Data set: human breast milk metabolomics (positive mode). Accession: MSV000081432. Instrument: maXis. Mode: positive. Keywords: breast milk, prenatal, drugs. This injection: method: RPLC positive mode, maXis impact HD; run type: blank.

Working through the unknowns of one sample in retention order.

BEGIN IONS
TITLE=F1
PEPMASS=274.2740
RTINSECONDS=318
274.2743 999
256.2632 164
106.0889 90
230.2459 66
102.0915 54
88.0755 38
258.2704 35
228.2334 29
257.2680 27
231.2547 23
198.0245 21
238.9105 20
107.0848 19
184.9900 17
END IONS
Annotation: Ion formula C16H36NO2+; adduct and structure open.

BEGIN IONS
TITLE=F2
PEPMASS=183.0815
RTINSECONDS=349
105.0339 999 C7H5O+ loss of C6H6
106.0379 189
86.0605 133
77.0392 129 C6H5+
115.0570 126
131.9822 121
100.9347 118
138.0356 110
156.0427 105
65.9400 102
45.9619 100
118.9455 91
138.9573 89
132.9935 82
END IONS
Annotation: Tentatively Benzophenone, O=C(c1ccccc1)c1ccccc1 or a related isomer (C13H10O, [M+H]+). Estimated probability 0.63.
Structure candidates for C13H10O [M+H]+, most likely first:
- Benzophenone, O=C(c1ccccc1)c1ccccc1 (43%)
- none of these (57%)

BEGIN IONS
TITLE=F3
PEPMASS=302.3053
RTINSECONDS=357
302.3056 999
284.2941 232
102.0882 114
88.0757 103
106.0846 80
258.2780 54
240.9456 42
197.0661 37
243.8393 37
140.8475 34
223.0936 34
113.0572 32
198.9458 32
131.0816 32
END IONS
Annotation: Best ion formula, uncertain: C18H40NO2+.

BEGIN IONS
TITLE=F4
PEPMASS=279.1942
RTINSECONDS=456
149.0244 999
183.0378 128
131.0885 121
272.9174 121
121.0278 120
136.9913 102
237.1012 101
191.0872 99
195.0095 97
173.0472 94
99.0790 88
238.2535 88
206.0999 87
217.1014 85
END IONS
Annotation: Best ion formula, uncertain: C20H24N+. The selected precursor is its M+1 isotope peak.

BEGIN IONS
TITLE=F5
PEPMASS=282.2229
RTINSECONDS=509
134.0979 999 C9H12N+
282.2230 991 precursor
211.1362 346
210.1310 196
135.1021 124
85.0219 118
240.2673 106
197.1613 99
83.0520 88
84.0513 87
87.0477 84
201.0771 82
210.1752 81
225.1473 80
END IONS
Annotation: Best ion formula, uncertain: C20H28N+. Estimated probability 0.66.
Structure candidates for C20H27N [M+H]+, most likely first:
- DBDPA, CC(C)(C)c1ccc(Nc2ccc(C(C)(C)C)cc2)cc1 (31%)
- N-phenyl-4-(2,4,4-trimethylpentan-2-yl)aniline, CC(C)(C)CC(C)(C)c1ccc(Nc2ccccc2)cc1 (23%)
- none of these (46%)

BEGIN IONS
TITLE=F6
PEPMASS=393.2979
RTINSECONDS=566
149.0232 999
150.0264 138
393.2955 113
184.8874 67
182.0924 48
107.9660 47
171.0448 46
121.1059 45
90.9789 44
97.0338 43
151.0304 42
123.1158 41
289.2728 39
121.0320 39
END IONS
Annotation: Best ion formula, uncertain: C22H42NaO4+. The call may need more than this one scan.

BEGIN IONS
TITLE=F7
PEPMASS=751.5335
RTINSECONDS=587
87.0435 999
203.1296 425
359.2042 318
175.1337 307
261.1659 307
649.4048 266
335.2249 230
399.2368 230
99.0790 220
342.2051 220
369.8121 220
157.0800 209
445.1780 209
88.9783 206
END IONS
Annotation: Best ion formula, uncertain: C41H77NaO8P+. This ion alone may not settle the call.

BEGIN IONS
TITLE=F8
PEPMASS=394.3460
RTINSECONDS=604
394.3465 999 precursor
134.0963 144 C9H12N+
90.9770 55
322.2555 45 C23H32N+ loss of C5H12
158.9650 39
323.2587 33
135.0990 27
324.2643 17
282.2193 12
181.0263 12
106.0647 11 C7H8N+
252.1723 10
124.8465 10
254.1078 10
END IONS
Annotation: Tentatively DODPA, CC(C)(C)CC(C)(C)c1ccc(Nc2ccc(C(C)(C)CC(C)(C)C)cc2)cc1 (C28H43N, [M+H]+). Likely class: Benzene and substituted derivatives. Estimated probability 0.52.
Structure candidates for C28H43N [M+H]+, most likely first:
- DODPA, CC(C)(C)CC(C)(C)c1ccc(Nc2ccc(C(C)(C)CC(C)(C)C)cc2)cc1 (52%)
- CCC(C)CC(C)(C)c1ccc(Nc2ccc(C(C)(C)CC(C)(C)C)cc2)cc1 (6%)
- none of these (42%)

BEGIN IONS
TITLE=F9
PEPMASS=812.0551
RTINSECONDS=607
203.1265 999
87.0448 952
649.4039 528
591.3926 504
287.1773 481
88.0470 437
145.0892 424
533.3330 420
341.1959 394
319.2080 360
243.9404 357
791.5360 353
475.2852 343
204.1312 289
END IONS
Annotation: Small ions: 87.0448 C4H7O2+. Formula: undetermined. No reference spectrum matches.

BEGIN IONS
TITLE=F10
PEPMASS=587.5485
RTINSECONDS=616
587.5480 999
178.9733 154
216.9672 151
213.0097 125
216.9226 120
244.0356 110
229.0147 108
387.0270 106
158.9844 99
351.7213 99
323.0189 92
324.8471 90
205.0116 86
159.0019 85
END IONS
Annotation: Ion formula C36H72N2NaO2+; adduct and structure open. This ion alone may not settle the call.

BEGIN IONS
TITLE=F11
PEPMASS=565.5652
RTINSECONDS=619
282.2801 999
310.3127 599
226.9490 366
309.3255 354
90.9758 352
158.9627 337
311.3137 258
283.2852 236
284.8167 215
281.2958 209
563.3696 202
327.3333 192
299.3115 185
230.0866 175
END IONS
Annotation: Ion formula C36H73N2O2+; adduct and structure open. This scan alone may not settle the call. Some main peaks are unassigned, so the spectrum may be mixed.

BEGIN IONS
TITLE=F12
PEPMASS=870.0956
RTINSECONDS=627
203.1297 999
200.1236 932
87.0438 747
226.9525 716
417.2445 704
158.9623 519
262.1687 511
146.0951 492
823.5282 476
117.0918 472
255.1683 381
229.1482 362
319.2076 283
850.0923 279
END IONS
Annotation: Losses from the precursor: HF to 850.0923. Small ions: 87.0438 C4H7O2+. Formula: undetermined. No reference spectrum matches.

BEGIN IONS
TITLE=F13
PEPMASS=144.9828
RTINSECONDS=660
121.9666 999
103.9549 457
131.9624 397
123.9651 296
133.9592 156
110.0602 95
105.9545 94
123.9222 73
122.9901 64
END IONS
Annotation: Reads as inorganic or metal-containing ion. Estimated probability 0.80.

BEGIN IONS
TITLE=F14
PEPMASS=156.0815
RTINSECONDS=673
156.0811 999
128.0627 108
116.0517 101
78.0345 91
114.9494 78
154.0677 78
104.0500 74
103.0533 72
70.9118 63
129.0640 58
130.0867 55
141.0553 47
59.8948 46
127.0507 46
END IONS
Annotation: Ion C11H10N+, likely [M+H]+ of C11H9N; structure open.

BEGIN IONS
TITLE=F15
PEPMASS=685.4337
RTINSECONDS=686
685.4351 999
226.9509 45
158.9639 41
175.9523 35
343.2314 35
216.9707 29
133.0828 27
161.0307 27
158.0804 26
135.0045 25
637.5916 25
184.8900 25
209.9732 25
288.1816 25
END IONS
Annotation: Ion formula C42H63NaO4P+; adduct and structure open. This ion alone may not settle the call.

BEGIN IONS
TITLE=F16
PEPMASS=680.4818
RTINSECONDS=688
607.3902 999 C38H56O4P+ loss of C4H11N
551.3276 894 C34H48O4P+
495.2660 885 C30H40O4P+
663.4523 439 C42H64O4P+ loss of NH3
552.3332 404
439.2031 348 C26H32O4P+
608.3935 284
440.2091 240
677.4147 188
553.3419 182 C34H50O4P+
496.2708 181
107.9641 112
664.4603 106
158.9657 105
END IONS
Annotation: [M+NH4]+ of C42H63O4P; probably Tris(2,4-di-tert-butylphenyl)phosphate, CC(C)(C)c1ccc(OP(=O)(Oc2ccc(C(C)(C)C)cc2C(C)(C)C)Oc2ccc(C(C)(C)C)cc2C(C)(C)C)c(C(C)(C)C)c1 or a near isomer. Likely class: Organic phosphoric acids and derivatives. Estimated probability 0.81.
Structure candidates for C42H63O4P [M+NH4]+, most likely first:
- Tris(2,4-di-tert-butylphenyl)phosphate, CC(C)(C)c1ccc(OP(=O)(Oc2ccc(C(C)(C)C)cc2C(C)(C)C)Oc2ccc(C(C)(C)C)cc2C(C)(C)C)c(C(C)(C)C)c1 (40%)
- none of these (60%)

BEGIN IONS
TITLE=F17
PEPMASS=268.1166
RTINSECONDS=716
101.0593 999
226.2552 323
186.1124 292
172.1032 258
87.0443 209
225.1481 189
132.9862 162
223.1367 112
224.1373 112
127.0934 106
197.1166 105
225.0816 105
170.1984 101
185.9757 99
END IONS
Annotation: Small ions: 87.0443 C4H7O2+. Formula: undetermined. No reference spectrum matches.

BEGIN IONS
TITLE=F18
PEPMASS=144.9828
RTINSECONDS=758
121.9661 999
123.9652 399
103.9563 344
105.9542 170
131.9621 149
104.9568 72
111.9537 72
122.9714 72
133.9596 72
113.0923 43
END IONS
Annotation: Reads as inorganic or metal-containing ion. Estimated probability 0.80.

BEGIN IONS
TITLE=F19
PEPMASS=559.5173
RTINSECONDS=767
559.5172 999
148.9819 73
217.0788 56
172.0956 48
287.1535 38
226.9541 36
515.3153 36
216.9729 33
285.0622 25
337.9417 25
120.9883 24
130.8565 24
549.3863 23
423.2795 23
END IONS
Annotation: Best ion formula, uncertain: C34H68N2NaO2+. This ion alone may not settle the call.

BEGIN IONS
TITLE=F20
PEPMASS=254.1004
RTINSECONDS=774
87.0451 999 C4H7O2+
172.0980 582 C8H14NO3+ loss of C2H3NaO2
212.2433 219
173.0995 148
112.0774 143 C6H10NO+
101.0620 127
86.0752 100
89.0457 93
155.0856 93
184.9828 92
126.0957 87
107.0488 85 C7H7O+
155.0287 84
130.0867 81 C6H12NO2+
END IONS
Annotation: Ion C10H17NNaO5+, likely [M+Na]+ of C10H17NO5; structure open. Likely class: Carboxylic acids and derivatives. This scan alone may not settle the call. Estimated probability 0.74.
Structure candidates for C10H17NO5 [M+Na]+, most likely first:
- 2-[acetyl(2-acetyloxyethyl)amino]ethyl acetate, CC(=O)OCCN(CCOC(C)=O)C(C)=O (37%)
- none of these (63%)

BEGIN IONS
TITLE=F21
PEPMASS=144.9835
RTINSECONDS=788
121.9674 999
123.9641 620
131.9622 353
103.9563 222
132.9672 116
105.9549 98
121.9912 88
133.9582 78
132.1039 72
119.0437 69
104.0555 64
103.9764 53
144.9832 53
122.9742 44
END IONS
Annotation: Reads as inorganic or metal-containing ion. Estimated probability 0.80.

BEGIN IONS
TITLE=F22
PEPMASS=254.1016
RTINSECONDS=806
87.0452 999 C4H7O2+
172.0975 672 C8H14NO3+ loss of C2H3NaO2
186.1132 255 C9H16NO3+ loss of CHNaO2
112.0749 252
173.1038 239
212.2358 235
102.0654 165
101.0590 163 C5H9O2+
89.0497 155
86.0644 154
105.0695 152 C8H9+
88.0490 146
86.9593 144
70.0375 130
END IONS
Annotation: Tentatively 2-[acetyl(2-acetyloxyethyl)amino]ethyl acetate, CC(=O)OCCN(CCOC(C)=O)C(C)=O (C10H17NO5, [M+Na]+). This scan alone may not settle the call. Estimated probability 0.58.
Structure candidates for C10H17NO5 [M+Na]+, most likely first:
- 2-[acetyl(2-acetyloxyethyl)amino]ethyl acetate, CC(=O)OCCN(CCOC(C)=O)C(C)=O (58%)
- none of these (42%)

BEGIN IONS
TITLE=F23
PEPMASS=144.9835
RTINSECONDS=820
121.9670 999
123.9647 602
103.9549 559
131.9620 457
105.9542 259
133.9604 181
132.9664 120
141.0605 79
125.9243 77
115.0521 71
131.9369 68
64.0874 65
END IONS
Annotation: Reads as inorganic or metal-containing ion. Estimated probability 0.80.

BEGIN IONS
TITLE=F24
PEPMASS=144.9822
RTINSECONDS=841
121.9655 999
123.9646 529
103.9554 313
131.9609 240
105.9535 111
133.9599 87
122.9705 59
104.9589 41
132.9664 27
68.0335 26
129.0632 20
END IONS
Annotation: Reads as inorganic or metal-containing ion. Estimated probability 0.80.
